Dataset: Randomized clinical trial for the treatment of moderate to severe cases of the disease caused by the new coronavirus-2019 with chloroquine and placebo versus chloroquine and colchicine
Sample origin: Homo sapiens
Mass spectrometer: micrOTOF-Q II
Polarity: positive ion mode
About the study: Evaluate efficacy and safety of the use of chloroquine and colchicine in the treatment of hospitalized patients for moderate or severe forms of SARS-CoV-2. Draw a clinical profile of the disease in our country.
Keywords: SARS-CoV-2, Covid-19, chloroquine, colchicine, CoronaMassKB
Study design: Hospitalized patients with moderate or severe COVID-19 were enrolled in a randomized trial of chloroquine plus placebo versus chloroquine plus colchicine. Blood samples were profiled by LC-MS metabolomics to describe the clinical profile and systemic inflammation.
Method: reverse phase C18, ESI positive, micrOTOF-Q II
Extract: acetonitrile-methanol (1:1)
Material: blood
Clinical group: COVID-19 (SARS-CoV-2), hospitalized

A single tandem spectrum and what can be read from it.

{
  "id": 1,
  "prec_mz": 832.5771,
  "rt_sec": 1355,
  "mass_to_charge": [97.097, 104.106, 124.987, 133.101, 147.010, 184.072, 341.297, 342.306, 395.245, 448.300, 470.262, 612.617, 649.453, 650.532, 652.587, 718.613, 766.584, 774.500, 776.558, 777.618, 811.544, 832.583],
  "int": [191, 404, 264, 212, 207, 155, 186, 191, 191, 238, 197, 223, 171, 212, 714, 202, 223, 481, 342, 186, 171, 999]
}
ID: Fragments with one fitting formula: 133.101 C10H13+, 104.106 C5H14NO+. Possible markers: 104.106 (choline).
